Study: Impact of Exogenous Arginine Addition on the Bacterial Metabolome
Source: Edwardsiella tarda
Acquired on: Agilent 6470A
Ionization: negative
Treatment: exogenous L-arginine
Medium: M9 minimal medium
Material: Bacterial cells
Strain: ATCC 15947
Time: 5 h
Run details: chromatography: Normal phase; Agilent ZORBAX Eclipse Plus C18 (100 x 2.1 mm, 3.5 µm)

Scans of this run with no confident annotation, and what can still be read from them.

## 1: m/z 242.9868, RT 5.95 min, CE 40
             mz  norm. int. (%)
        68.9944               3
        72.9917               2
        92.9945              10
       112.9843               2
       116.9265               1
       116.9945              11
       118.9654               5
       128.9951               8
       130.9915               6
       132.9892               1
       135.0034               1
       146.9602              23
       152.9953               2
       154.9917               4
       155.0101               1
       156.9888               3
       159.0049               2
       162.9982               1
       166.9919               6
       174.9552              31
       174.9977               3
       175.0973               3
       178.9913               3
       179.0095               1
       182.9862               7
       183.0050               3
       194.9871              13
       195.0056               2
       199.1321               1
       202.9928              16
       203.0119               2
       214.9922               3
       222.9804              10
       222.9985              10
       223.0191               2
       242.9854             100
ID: Mass differences fit HF to 222.9804. Formula: undetermined. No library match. The spectrum may be mixed.

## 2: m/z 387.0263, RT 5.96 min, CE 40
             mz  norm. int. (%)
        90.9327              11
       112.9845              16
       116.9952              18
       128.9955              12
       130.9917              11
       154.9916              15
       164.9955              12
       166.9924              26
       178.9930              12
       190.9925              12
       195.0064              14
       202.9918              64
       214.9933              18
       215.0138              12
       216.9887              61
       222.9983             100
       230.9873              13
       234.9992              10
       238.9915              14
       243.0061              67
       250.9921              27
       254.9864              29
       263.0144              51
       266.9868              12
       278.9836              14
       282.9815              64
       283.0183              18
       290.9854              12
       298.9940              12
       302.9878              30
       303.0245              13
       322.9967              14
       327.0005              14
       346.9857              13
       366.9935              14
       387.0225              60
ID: Candidate ion formulas, none certain: C15H10F3N2O5S- (97% of fragment height). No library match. The spectrum may be mixed.

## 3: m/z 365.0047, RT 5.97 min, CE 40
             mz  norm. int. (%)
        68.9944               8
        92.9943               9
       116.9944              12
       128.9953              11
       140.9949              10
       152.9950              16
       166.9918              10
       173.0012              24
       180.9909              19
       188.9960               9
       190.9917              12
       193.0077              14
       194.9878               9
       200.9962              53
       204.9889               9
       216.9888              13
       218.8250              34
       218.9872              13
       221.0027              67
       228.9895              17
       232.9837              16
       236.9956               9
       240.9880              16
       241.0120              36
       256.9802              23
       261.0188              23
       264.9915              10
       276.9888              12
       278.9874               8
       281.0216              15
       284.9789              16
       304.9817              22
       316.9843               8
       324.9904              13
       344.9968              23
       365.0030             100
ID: Reads as metal adduct ion. The spectrum may be mixed.

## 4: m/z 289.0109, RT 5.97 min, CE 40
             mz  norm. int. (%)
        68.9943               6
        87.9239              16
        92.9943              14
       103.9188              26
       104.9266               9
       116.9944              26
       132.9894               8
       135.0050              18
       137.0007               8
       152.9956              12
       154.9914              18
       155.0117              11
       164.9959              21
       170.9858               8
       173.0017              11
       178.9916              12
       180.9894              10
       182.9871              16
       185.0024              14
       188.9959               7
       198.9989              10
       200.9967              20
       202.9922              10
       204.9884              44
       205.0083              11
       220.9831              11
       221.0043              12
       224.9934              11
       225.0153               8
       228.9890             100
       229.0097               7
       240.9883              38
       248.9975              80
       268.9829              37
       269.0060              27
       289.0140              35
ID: Mass differences fit C2H4O2 to 228.9890. Formula: undetermined. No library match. The spectrum may be mixed.

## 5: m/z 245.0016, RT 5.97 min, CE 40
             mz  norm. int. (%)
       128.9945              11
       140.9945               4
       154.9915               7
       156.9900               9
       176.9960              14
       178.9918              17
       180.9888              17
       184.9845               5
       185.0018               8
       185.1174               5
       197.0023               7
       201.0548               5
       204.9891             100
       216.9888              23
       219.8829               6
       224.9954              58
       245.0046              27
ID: Composition C6H4F6NaO2-; not identified further. This ion alone may not settle the call. The spectrum may be mixed.

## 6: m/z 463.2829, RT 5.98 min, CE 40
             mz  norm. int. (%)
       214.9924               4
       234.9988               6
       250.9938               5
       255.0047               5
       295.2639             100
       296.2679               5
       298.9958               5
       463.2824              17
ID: Ion formula probably C23H44O7P-. This spectrum alone may not be enough to confirm it. The spectrum may be mixed.
Peak formulas, by exact mass: 295.2639: C19H35O2- (C4H9O5P lost); 463.2824: C23H44O7P- precursor

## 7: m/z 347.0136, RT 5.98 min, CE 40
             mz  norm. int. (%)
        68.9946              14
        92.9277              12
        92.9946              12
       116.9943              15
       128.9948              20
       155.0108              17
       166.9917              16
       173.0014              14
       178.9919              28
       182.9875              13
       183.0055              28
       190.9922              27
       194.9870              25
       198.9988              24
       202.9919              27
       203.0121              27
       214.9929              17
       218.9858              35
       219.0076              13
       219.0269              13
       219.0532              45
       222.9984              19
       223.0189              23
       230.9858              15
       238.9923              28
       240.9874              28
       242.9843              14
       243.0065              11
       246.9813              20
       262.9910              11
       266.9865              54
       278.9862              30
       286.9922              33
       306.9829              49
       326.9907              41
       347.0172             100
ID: Reads as metal adduct ion. The spectrum may be mixed.

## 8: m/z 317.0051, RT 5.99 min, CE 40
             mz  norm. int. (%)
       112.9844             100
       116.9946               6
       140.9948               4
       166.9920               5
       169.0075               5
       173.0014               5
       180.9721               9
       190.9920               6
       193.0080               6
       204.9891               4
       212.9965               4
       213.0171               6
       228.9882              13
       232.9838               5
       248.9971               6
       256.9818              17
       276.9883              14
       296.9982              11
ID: Formula: undetermined. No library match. The spectrum may be mixed.

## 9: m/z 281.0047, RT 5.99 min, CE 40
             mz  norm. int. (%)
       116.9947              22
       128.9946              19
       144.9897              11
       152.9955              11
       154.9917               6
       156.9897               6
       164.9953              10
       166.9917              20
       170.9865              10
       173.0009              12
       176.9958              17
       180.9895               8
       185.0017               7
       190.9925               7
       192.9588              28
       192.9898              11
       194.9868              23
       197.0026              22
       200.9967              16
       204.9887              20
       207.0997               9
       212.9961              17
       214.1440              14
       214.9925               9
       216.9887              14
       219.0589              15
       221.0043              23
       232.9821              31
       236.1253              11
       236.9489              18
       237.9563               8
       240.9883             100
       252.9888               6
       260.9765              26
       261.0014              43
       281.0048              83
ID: Ion formula probably C8H4F7O3-. This ion alone may not settle the call. The spectrum may be mixed.

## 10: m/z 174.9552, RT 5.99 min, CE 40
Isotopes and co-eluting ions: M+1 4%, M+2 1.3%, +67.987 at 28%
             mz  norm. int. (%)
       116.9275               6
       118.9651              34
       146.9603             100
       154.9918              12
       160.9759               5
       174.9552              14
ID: Reads as inorganic or metal-containing ion.

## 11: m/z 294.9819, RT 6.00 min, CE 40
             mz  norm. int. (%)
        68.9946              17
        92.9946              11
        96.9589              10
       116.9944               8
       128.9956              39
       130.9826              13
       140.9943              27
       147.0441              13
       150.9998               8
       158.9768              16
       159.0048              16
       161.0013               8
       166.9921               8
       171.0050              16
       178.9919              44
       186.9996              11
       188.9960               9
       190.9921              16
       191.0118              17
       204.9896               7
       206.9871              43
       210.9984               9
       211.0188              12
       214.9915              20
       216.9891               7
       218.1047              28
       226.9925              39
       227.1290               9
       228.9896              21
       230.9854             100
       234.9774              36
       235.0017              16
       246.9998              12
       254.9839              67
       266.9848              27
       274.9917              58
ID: Ion formula probably C6H3F7NaO4-. This ion alone may not settle the call. The spectrum may be mixed.

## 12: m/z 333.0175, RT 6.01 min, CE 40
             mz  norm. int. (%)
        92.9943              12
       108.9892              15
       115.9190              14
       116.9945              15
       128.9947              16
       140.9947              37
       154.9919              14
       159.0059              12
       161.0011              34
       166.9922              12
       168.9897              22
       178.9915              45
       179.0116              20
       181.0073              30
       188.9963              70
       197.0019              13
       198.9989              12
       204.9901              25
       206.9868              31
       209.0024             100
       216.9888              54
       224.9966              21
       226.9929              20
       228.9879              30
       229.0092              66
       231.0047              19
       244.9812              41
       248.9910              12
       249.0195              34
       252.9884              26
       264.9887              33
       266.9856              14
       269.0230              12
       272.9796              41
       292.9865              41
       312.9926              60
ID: Reads as cobalt adduct ion (CoC7H18N2O7S-). The spectrum may be mixed.

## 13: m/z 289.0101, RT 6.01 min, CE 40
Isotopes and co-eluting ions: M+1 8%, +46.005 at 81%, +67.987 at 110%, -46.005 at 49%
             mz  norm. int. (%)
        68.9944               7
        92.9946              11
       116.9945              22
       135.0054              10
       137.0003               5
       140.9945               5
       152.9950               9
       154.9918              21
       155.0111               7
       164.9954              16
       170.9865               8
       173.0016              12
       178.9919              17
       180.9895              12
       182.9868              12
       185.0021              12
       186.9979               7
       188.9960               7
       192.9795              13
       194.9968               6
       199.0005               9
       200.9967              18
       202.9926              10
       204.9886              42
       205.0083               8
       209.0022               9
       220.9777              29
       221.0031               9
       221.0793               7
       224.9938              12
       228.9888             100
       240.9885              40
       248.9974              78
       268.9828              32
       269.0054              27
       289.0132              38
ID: Mass differences fit C2H4O2 to 228.9888, CH2O2 + H2O to 224.9938. Formula: undetermined. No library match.

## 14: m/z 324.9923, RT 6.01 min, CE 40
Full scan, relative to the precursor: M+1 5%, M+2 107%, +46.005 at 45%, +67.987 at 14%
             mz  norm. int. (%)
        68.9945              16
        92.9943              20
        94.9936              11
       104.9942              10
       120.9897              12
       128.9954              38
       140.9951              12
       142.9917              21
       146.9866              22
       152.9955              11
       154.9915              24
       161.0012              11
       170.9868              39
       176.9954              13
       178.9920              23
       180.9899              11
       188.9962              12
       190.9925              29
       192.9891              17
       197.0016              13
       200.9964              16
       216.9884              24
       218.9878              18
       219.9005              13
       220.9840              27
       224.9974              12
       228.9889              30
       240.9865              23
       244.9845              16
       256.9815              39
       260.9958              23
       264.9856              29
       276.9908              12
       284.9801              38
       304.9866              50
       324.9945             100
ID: Reads as metal adduct ion.

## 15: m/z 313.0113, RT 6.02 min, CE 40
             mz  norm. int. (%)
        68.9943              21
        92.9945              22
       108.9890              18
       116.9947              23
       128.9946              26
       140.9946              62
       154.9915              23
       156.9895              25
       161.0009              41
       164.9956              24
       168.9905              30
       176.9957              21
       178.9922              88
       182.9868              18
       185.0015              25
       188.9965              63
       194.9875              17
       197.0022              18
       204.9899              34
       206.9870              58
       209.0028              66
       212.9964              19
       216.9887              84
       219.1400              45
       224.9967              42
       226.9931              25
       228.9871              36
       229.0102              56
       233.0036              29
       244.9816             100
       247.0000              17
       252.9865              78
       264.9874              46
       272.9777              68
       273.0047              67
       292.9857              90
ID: Reads as metal adduct ion. The spectrum may be mixed.

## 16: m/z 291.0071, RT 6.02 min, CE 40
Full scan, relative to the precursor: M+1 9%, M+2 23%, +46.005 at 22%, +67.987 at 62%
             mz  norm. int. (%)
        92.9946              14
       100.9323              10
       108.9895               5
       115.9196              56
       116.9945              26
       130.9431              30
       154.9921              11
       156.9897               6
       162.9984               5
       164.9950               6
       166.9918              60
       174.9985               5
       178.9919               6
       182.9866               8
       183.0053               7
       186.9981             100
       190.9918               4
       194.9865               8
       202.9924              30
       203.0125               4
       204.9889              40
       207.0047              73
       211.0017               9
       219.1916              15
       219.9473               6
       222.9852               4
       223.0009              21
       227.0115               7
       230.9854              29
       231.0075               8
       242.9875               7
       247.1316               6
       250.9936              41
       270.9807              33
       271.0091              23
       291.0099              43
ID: Ion formula probably C7H6F6NaO4-. This ion alone may not settle the call.
Peak formulas, by exact mass: 164.9950: C6HF4O- (CH5F2NaO3 lost); 183.0053: C6H3F4O2- (CH3F2NaO2 lost); 203.0125: C6H4F5O2- (CH2FNaO2 lost); 207.0047: C6H4F4NaO2- (CH2F2O2 lost); 223.0009: C5H4F5O4- (C2H2FNa lost); 230.9854: C5H2F6NaO2- (C2H4O2 lost)
